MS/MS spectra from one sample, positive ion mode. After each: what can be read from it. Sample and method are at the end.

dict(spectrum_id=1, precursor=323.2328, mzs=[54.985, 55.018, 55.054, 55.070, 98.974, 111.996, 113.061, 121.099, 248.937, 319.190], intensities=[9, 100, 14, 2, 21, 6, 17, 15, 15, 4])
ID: Ion C18H31N2O3+, likely [M+H]+ of C18H30N2O3; structure open. Retention time: 140 s.
Peaks:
55.018: C3H3O+
55.054: C4H7+

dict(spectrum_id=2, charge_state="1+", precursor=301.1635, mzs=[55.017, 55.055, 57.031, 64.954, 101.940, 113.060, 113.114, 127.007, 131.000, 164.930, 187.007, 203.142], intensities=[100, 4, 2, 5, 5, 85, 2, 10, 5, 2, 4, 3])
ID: Tentatively 2-[2-(2-prop-2-enoyloxypropoxy)propoxy]propyl prop-2-enoate, C=CC(=O)OCC(C)OCC(C)OCC(C)OC(=O)C=C or a related isomer (C15H24O6, [M+H]+). Retention time: 140 s.
Peaks:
55.017: C3H3O+
55.055: C4H7+
113.060: C6H9O2+
Ranked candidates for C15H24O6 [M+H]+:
2-[2-(2-prop-2-enoyloxypropoxy)propoxy]propyl prop-2-enoate, C=CC(=O)OCC(C)OCC(C)OCC(C)OC(=O)C=C: 0.35
C=CC(=O)OCC(C)OCC(C)OC(C)COC(=O)C=C: 0.10
C=CC(=O)OCC(C)OC(C)COCC(C)OC(=O)C=C: 0.10
C=CC(=O)OC(C)COCC(C)OCC(C)OC(=O)C=C: 0.08
none of these: 0.37

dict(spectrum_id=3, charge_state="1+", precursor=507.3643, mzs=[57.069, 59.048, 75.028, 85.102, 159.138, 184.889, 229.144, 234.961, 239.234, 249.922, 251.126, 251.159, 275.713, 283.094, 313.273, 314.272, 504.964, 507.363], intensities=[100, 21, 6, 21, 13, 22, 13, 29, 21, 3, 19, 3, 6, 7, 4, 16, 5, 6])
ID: Best ion formula, uncertain: C28H52NaO6+. Retention time: 354 s.
Peaks:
57.069: C4H9+
85.102: C6H13+
159.138: C9H19O2+
229.144: C12H21O4+
313.273: C19H37O3+
507.363: C28H52NaO6+ precursor

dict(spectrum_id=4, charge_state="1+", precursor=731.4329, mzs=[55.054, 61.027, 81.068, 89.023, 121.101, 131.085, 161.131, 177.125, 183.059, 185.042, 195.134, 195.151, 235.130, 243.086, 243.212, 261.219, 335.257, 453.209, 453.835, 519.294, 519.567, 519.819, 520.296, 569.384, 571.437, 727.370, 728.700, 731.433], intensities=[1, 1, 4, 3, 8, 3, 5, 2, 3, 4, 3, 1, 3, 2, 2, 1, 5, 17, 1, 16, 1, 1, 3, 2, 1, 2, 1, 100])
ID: Fragments with one fitting formula: 131.085 C10H11+, 121.101 C9H13+, 89.023 C3H5O3+, 55.054 C4H7+. Ranked ion formulas (unconfirmed): C39H64NaO11+, score 0.13. Retention time: 386 s.

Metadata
Sample origin: Thapsia garganica
Preparation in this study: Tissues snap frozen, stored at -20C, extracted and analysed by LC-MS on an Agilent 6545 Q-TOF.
Study: Thapsia Chemical Defense
